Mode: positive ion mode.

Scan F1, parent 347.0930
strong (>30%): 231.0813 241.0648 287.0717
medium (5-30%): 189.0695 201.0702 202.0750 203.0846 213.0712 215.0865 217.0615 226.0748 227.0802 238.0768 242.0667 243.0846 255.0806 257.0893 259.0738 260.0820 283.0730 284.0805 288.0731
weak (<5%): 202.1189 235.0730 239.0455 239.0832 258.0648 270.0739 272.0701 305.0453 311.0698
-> Best ion formula, uncertain: C18H16FO6+. A better scan would help confirm this. Retention time: 3.0 min.
Annotated peaks: 203.0846 C16H11+; 213.0712 C14H10FO+; 241.0648 C15H10FO2+; 255.0806 C16H12FO2+; 259.0738 C18H11O2+; 287.0717 C16H12FO4+; 305.0453 C15H10FO6+; 311.0698 C18H12FO4+

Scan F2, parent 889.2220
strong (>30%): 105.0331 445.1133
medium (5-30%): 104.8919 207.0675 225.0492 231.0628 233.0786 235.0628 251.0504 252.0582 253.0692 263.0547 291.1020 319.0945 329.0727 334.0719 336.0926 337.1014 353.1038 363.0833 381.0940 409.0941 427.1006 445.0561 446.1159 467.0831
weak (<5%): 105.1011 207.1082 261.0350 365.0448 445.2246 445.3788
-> Best ion formula, uncertain: C44H41O20+. Retention time: 1.9 min.
Annotated peaks: 105.0331 C7H5O+; 253.0692 C12H13O6+; 263.0547 C13H11O6+; 291.1020 C19H15O3+; 319.0945 C20H15O4+; 329.0727 C10H17O12+; 353.1038 C20H17O6+; 363.0833 C21H15O6+; 381.0940 C21H17O7+; 427.1006 C22H19O9+; 445.0561 C24H13O9+; 445.1133 C22H21O10+

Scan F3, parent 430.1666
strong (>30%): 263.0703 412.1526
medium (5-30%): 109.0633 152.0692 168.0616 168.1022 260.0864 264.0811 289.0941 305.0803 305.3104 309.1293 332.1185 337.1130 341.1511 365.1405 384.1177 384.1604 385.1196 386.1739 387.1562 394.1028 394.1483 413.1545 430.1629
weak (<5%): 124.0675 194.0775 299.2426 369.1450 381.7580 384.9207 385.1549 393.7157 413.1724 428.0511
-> Best ion formula, uncertain: C26H24NO5+. Retention time: 2.6 min.
Annotated peaks: 152.0692 C8H10NO2+; 168.1022 C9H14NO2+; 263.0703 C17H11O3+; 305.0803 C19H13O4+; 341.1511 C24H21O2+; 384.1604 C25H22NO3+; 386.1739 C25H24NO3+; 387.1562 C25H23O4+; 412.1526 C26H22NO4+; 430.1629 precursor

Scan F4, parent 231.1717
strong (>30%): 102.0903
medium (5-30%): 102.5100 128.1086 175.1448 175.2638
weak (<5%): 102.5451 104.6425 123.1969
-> Best ion formula, uncertain: C11H23N2O3+. Retention time: 1.8 min.
Annotated peaks: 102.0903 C5H12NO+; 175.1448 C8H19N2O2+

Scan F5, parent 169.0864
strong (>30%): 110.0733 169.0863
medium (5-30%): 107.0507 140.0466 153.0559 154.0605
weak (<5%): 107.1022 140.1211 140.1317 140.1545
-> Ion C9H13O3+, likely [M+H]+ of C9H12O3; structure open. Retention time: 2.7 min.
Annotated peaks: 140.0466 C7H8O3+•; 169.0863 precursor
Chance of each structure for C9H12O3 [M+H]+: 0.07 CCCc1occc(=O)c1OC (in silico); 0.05 3-hydroxy-6-methyl-2-propylpyran-4-one, CCCc1oc(C)cc(=O)c1O; 0.03 2-ethyl-5-methoxybenzene-1,4-diol, CCc1cc(O)c(OC)cc1O (in silico); 0.85 none of these

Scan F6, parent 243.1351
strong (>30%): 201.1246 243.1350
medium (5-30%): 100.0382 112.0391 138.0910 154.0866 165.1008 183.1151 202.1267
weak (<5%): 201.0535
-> Best ion formula, uncertain: C11H19N2O4+. A better scan would help confirm this. Retention time: 1.6 min.

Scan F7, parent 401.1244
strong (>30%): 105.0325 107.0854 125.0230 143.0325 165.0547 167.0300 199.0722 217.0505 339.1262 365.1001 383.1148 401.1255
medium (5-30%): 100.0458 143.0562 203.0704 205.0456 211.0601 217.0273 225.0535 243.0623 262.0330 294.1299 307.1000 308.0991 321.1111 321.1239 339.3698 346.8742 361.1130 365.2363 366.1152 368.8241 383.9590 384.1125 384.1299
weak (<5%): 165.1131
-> Best ion formula, uncertain: C21H21O8+. Retention time: 2.3 min.

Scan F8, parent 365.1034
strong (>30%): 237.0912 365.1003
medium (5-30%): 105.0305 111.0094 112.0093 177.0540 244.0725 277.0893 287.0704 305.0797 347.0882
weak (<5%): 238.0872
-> Best ion formula, uncertain: C21H17O6+. Retention time: 2.8 min.
Annotated peaks: 177.0540 C10H9O3+; 237.0912 C16H13O2+; 287.0704 C19H11O3+; 305.0797 C19H13O4+; 347.0882 C21H15O5+; 365.1003 precursor
Chance of each structure for C21H16O6 [M+H]+: 0.19 Wailupemycin D, O=C1CC(O)(c2ccccc2)C(c2cc(O)cc(=O)o2)c2cccc(O)c21; 0.81 none of these

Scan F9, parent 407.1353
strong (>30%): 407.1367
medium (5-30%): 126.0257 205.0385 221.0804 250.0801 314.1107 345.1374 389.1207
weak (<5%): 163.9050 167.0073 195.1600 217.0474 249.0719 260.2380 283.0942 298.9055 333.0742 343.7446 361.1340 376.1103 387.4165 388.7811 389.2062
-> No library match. Candidate ion formulas, none certain: C14H24N4O8P+ (score 0.12, explains 80%). Precursor loses H2O to 389.1207. Retention time: 2.2 min.

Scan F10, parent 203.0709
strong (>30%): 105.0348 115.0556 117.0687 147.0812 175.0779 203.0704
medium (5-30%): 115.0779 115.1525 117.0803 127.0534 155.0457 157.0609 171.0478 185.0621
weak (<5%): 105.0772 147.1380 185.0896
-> Ion C12H11O3+, likely [M+H]+ of C12H10O3; structure open. Retention time: 3.0 min.

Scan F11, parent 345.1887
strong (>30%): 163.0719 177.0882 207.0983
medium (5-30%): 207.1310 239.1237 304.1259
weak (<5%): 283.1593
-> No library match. No confident formula. Retention time: 2.4 min.

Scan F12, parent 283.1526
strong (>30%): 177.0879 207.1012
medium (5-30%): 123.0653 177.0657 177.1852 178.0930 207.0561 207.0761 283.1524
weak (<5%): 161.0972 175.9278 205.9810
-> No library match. No confident formula. Retention time: 2.8 min.

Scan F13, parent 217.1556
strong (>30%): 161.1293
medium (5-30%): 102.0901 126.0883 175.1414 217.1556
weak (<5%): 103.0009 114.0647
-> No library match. Candidate ion formulas, none certain: C10H21N2O3+ (score 0.27, explains 51%). Retention time: 1.5 min.

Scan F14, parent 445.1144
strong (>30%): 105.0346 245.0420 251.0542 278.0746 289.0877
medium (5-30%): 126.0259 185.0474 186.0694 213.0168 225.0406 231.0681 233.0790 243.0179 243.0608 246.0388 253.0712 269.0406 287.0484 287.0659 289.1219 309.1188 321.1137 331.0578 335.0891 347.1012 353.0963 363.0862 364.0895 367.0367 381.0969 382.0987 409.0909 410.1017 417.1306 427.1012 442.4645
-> Best ion formula, uncertain: C22H21O10+. A better scan would help confirm this. Retention time: 1.7 min.

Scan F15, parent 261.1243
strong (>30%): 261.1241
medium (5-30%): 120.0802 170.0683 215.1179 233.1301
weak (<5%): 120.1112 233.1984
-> Ion C14H17N2O3+, likely [M+H]+ of C14H16N2O3; structure open. Retention time: 1.8 min.
Annotated peaks: 120.0802 C8H10N+; 170.0683 C7H10N2O3+•; 215.1179 C13H15N2O+; 261.1241 precursor
Chance of each structure for C14H16N2O3 [M+H]+: 0.49 cyclo(-L-Phe-D-6-Hyp), O=C1C(Cc2ccccc2)N=C(O)C2(O)CCCN12; 0.18 cyclo(Phe-4-Hyp), O=C1C(Cc2ccccc2)N=C(O)C2CC(O)CN12; 0.33 none of these

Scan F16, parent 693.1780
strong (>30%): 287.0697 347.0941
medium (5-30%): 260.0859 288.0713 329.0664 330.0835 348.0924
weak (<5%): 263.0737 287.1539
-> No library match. Candidate ion formulas, none certain: C30H33N2O17+ (score 0.11, explains 88%). Retention time: 3.0 min.

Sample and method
Species: Salinispora mooreana
Instrument: 6520 Quadrupole Time-of-Flight LC/MS
Time: day 7
Setting: isolation site: Fiji
Medium: A1 medium
Extract: ethyl acetate
Strain: CNT_150
Data set: Salinispora chemotyping project
